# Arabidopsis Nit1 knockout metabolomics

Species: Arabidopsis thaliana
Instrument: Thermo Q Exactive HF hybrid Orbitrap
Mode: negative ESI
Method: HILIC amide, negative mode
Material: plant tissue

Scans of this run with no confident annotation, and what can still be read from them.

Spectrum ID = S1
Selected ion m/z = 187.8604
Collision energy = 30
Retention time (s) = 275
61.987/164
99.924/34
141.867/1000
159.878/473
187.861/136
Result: Likely inorganic or metal-containing ion. (p = 0.80)

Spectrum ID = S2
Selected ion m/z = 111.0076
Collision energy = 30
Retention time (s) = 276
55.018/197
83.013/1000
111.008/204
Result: Ion C5H3O3-, likely [M-H]- of C5H4O3; structure open. This scan alone may not settle the call. (p = 0.84).
Peak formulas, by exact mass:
- 55.018 C3H3O-
- 83.013 C4H3O2-
- 111.008 C5H3O3- (precursor)
Structure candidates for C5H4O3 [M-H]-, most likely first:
- 3-hydroxy-2H-pyran-2-one, O=c1occcc1O, p=0.26
- 3-Hydroxy-4H-pyran-4-one, O=c1ccocc1O, p=0.05
- not listed, p=0.69

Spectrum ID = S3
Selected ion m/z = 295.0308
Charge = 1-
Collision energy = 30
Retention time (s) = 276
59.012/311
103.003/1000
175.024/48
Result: Tentative composition C9H11O11-. This scan alone may not settle the call. (p = 0.83).
Peak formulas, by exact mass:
- 59.012 C2H3O2-
- 103.003 C3H3O4-
- 175.024 C6H7O6-
Structure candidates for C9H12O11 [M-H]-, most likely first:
- O=COC1OC(OC(C(=O)O)C(=O)O)C(O)C(O)C1O, p=0.17
- O=C1OC(O)(CO)C(=O)OC(O)(CO)C(=O)OC1CO, p=0.07
- not listed, p=0.76

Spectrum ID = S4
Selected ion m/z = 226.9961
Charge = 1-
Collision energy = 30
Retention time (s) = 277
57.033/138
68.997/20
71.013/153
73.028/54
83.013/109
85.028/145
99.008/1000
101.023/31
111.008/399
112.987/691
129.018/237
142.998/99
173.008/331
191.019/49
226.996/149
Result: Ion C6H8ClO7-, likely [M-H]- of C6H9ClO7; structure open. (p = 0.81).
Peak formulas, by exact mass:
- 57.033 C3H5O-
- 71.013 C3H3O2-
- 73.028 C3H5O2-
- 83.013 C4H3O2-
- 85.028 C4H5O2-
- 99.008 C4H3O3-
- 111.008 C5H3O3-
- 112.987 C4HO4-
- 129.018 C5H5O4-
- 142.998 C5H3O5-
- 173.008 C6H5O6-
- 191.019 C6H7O7-
- 226.996 C6H8ClO7- (precursor)
Structure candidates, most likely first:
- O=C1OC(C(O)CO)C2(O)OC12O as [M+Cl]-, p=0.08
- 5-[(1S)-1,2-dihydroxyethyl]-4-hydroperoxyoxolane-2,3-dione, O=C1OC(C(O)CO)C(OO)C1=O as [M+Cl]-, p=0.07
- 5-[(1S)-1,2-dihydroxyethyl]-3,3-dihydroxyoxolane-2,4-dione, O=C1OC(C(O)CO)C(=O)C1(O)O as [M+Cl]-, p=0.06
- O=C(O)C(O)C(O)C(Cl)C(O)C(=O)O as [M-H]- (in silico), p=0.04
- not listed, p=0.75

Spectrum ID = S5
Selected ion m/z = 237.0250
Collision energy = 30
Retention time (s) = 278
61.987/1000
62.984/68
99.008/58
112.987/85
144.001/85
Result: Likely inorganic or metal-containing ion. (p = 0.80)

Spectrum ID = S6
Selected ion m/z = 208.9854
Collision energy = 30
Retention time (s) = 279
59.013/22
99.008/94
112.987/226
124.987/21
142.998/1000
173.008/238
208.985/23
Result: [M+Cl]- of C6H6O6; best candidate, uncertain: Dehydroascorbic acid, O=C1OC(C(O)CO)C(=O)C1=O. (p = 0.53).
Peak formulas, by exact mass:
- 99.008 C4H3O3-
- 112.987 C4HO4-
- 142.998 C5H3O5-
- 173.008 C6H5O6-
- 208.985 C6H6ClO6- (precursor)
Structure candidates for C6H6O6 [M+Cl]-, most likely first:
- Dehydroascorbic acid, O=C1OC(C(O)CO)C(=O)C1=O, p=0.53
- not listed, p=0.47

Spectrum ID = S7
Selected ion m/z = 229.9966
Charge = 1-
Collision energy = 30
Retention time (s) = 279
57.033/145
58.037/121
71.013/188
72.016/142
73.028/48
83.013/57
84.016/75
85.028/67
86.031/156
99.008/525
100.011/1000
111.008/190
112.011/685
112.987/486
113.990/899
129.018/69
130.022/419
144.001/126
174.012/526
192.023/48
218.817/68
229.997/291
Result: Small ions: 71.013 C3H3O2-.

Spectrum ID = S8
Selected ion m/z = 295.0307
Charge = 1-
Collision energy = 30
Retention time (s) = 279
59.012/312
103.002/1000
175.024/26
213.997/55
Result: Tentative composition C9H11O11-. (p = 0.76).
Peak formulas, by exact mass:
- 59.012 C2H3O2-
- 103.002 C3H3O4-
Structure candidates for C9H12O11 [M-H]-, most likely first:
- O=COC1OC(OC(C(=O)O)C(=O)O)C(O)C(O)C1O, p=0.07
- O=C1OC(O)(CO)C(=O)OC(O)(CO)C(=O)OC1CO, p=0.07
- not listed, p=0.86

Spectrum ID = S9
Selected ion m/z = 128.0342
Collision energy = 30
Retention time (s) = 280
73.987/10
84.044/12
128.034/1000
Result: Tentative composition C5H6NO3-. This scan alone may not settle the call. (p = 0.77).
Peak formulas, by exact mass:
- 73.987 CNO3-
- 84.044 C4H6NO-
- 128.034 C5H6NO3- (precursor)

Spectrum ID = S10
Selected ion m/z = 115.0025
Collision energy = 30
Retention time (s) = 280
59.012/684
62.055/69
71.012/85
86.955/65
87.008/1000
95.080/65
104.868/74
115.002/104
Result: The ion is C4H3O4-. This scan alone may not settle the call. (p = 0.98).
Peak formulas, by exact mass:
- 59.012 C2H3O2-
- 71.012 C3H3O2-
- 87.008 C3H3O3-
- 115.002 C4H3O4- (precursor)

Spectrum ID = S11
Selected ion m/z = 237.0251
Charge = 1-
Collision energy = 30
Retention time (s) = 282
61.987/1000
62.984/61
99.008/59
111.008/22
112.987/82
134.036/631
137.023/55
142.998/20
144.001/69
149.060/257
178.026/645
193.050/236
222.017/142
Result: The ion is C7H9O9-. This ion alone may not settle the call. Some main peaks are unassigned, so the spectrum may be mixed.

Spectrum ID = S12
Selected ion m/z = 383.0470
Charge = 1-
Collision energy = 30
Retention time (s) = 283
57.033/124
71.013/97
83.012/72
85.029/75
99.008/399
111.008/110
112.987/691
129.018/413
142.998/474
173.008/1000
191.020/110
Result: Tentative composition C12H15O14-. (p = 0.82).
Peak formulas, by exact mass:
- 57.033 C3H5O-
- 71.013 C3H3O2-
- 83.012 C4H3O2-
- 85.029 C4H5O2-
- 99.008 C4H3O3-
- 111.008 C5H3O3-
- 112.987 C4HO4-
- 129.018 C5H5O4-
- 142.998 C5H3O5-
- 173.008 C6H5O6-
- 191.020 C6H7O7-
Structure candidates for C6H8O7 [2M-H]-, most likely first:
- 5-[(1S)-1,2-dihydroxyethyl]-3,4,5-trihydroxyfuran-2-one, O=C1OC(O)(C(O)CO)C(O)=C1O, p=0.19
- 5-[(1S)-1,2-dihydroxyethyl]-3,3-dihydroxyoxolane-2,4-dione, O=C1OC(C(O)CO)C(=O)C1(O)O, p=0.15
- 1-(hydroxymethyl)ethane-1,1,2-tricarboxylic acid, O=C(O)CC(CO)(C(=O)O)C(=O)O, p=0.05
- not listed, p=0.61

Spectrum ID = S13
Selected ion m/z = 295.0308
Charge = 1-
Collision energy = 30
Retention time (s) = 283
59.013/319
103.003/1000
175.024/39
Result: Tentative composition C9H11O11-. This scan alone may not settle the call. (p = 0.75).
Peak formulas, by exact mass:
- 59.013 C2H3O2-
- 103.003 C3H3O4-

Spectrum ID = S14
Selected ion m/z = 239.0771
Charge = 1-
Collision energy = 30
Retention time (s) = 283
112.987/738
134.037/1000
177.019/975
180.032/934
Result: Tentative composition C8H15O8-. This scan alone may not settle the call.

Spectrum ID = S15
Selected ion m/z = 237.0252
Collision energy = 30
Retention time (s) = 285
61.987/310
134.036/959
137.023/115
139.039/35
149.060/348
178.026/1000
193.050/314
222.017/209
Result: The ion is C7H9O9-. This ion alone may not settle the call. Some main peaks are unassigned, so the spectrum may be mixed. The spectrum may be mixed.

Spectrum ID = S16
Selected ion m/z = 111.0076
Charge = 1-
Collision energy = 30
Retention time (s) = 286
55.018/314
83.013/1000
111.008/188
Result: Ion C5H3O3-, likely [M-H]- of C5H4O3; structure open. This scan alone may not settle the call. (p = 0.84).
Peak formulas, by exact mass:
- 55.018 C3H3O-
- 83.013 C4H3O2-
- 111.008 C5H3O3- (precursor)
Structure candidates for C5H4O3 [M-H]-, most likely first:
- 3-hydroxy-2H-pyran-2-one, O=c1occcc1O, p=0.26
- 3-Hydroxy-4H-pyran-4-one, O=c1ccocc1O, p=0.05
- not listed, p=0.69

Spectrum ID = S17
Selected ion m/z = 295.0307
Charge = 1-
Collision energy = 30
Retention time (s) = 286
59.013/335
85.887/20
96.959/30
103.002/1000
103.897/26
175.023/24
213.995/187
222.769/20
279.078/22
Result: Tentative composition C9H11O11-. This scan alone may not settle the call. (p = 0.75).
Peak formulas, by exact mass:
- 59.013 C2H3O2-
- 103.002 C3H3O4-

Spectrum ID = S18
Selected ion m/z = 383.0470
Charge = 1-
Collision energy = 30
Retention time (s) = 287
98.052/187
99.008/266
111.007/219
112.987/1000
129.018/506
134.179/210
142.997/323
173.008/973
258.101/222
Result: Tentative composition C12H15O14-. (p = 0.82).
Peak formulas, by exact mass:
- 99.008 C4H3O3-
- 111.007 C5H3O3-
- 112.987 C4HO4-
- 129.018 C5H5O4-
- 142.997 C5H3O5-
- 173.008 C6H5O6-
Structure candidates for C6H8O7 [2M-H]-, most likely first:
- 5-[(1S)-1,2-dihydroxyethyl]-3,4,5-trihydroxyfuran-2-one, O=C1OC(O)(C(O)CO)C(O)=C1O, p=0.19
- 5-[(1S)-1,2-dihydroxyethyl]-3,3-dihydroxyoxolane-2,4-dione, O=C1OC(C(O)CO)C(=O)C1(O)O, p=0.15
- 1-(hydroxymethyl)ethane-1,1,2-tricarboxylic acid, O=C(O)CC(CO)(C(=O)O)C(=O)O, p=0.05
- not listed, p=0.61

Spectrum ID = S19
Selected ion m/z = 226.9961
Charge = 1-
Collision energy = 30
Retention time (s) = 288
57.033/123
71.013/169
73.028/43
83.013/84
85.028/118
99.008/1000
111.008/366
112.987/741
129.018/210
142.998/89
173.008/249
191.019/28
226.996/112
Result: Ion C6H8ClO7-, likely [M-H]- of C6H9ClO7; structure open. (p = 0.81).
Peak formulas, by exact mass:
- 57.033 C3H5O-
- 71.013 C3H3O2-
- 73.028 C3H5O2-
- 83.013 C4H3O2-
- 85.028 C4H5O2-
- 99.008 C4H3O3-
- 111.008 C5H3O3-
- 112.987 C4HO4-
- 129.018 C5H5O4-
- 142.998 C5H3O5-
- 173.008 C6H5O6-
- 226.996 C6H8ClO7- (precursor)
Structure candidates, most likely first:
- O=C1OC(C(O)CO)C2(O)OC12O as [M+Cl]-, p=0.08
- 5-[(1S)-1,2-dihydroxyethyl]-4-hydroperoxyoxolane-2,3-dione, O=C1OC(C(O)CO)C(OO)C1=O as [M+Cl]-, p=0.07
- 5-[(1S)-1,2-dihydroxyethyl]-3,3-dihydroxyoxolane-2,4-dione, O=C1OC(C(O)CO)C(=O)C1(O)O as [M+Cl]-, p=0.06
- O=C(O)C(O)C(O)C(Cl)C(O)C(=O)O as [M-H]- (in silico), p=0.04
- not listed, p=0.75
